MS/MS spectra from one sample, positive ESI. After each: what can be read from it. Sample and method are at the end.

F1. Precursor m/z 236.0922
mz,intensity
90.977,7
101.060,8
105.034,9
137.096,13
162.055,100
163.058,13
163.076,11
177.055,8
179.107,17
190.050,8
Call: Likely formula C12H13NO4 ([M+H]+, ion C12H14NO4+). Eluted at 174 s.
Peak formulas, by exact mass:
- 190.050 C10H8NO3+ loss of C2H6O
- 177.055 C10H9O3+ loss of C2H5NO
- 163.076 C10H11O2+ loss of C2H3NO2
- 162.055 C9H8NO2+ loss of C3H6O2
- 137.096 C9H13O+ loss of C3HNO3
- 105.034 C7H5O+ loss of C5H9NO3
- 101.060 C5H9O2+ loss of C7H5NO2

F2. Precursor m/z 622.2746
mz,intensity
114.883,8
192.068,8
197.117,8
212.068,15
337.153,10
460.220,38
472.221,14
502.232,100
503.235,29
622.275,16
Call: Likely formula C31H41N3O9 ([M+Na]+, ion C31H41N3NaO9+). This ion alone may not settle the call. Eluted at 156 s.
Peak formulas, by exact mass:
- 622.275 precursor
- 502.232 C27H33N3NaO5+ loss of C4H8O4
- 472.221 C26H31N3NaO4+ loss of C5H10O5
- 460.220 C25H31N3NaO4+ loss of C6H10O5
- 337.153 C18H22N2NaO3+
- 212.068 C11H11NNaO2+
- 197.117 C11H17O3+

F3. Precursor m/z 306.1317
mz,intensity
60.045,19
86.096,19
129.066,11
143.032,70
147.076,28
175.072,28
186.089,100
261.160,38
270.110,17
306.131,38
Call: [M+Na]+ of C14H21NO5; probably 3,4,5,6-tetrahydroxy-2-(2-phenylethylamino)hexanal, O=CC(NCCc1ccccc1)C(O)C(O)C(O)CO or a near isomer. Eluted at 38 s.
Candidates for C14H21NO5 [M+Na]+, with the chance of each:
- 3,4,5,6-tetrahydroxy-2-(2-phenylethylamino)hexanal, O=CC(NCCc1ccccc1)C(O)C(O)C(O)CO: 0.44
- other: 0.56
Peak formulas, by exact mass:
- 306.131 precursor
- 186.089 C10H13NNaO+ loss of C4H8O4
- 143.032 C4H8NaO4+ loss of C10H13NO
- 86.096 C5H12N+
- 60.045 C2H6NO+

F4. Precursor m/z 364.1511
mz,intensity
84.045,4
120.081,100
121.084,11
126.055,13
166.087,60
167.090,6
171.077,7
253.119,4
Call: Composition C17H22N3O6+; not identified further. Eluted at 139 s.
Candidates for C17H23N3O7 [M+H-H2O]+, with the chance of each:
- Glu-Ser-Phe, NC(CCC(=O)O)C(=O)NC(CO)C(=O)NC(Cc1ccccc1)C(=O)O: 0.30
- other: 0.70
Peak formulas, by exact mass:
- 253.119 C12H17N2O4+ loss of C5H5NO2
- 171.077 C7H11N2O3+ loss of C10H11NO3
- 166.087 C9H12NO2+ loss of C8H10N2O4
- 126.055 C6H8NO2+
- 120.081 C8H10N+
- 84.045 C4H6NO+

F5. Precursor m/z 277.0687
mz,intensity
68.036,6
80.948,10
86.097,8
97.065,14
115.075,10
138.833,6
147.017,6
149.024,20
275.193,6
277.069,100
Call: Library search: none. No formula scored well. Small ions: 115.075 C6H11O2+, 97.065 C6H9O+, 86.097 C5H12N+. Eluted at 131 s.

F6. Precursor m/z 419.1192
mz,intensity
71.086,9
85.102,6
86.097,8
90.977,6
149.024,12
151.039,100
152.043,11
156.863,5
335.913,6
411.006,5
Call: Best ion formula, uncertain: C17H23O12+. Eluted at 124 s.
Peak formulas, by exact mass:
- 151.039 C8H7O3+
- 149.024 C8H5O3+
- 85.102 C6H13+
- 71.086 C5H11+

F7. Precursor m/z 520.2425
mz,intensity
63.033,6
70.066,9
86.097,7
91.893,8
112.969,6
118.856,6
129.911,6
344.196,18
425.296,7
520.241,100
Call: Composition C27H35N3NaO6+; not identified further. This ion alone may not settle the call. Eluted at 163 s.

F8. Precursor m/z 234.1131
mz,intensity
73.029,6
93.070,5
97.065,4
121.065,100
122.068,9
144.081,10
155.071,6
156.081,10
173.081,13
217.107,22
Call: Best ion formula, uncertain: C13H16NO3+. Eluted at 125 s.
Peak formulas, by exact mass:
- 156.081 C11H10N+ loss of C2H6O3
- 155.071 C8H11O3+ loss of C5H5N
- 144.081 C10H10N+ loss of C3H6O3
- 121.065 C8H9O+ loss of C5H7NO2
- 97.065 C6H9O+ loss of C7H7NO2
- 93.070 C7H9+ loss of C6H7NO3
- 73.029 C3H5O2+ loss of C10H11NO

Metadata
Species: Mus musculus
Instrument: Q Exactive
Sample: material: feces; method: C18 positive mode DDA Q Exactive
Study: Maternal Infant Mouse Antibiotics
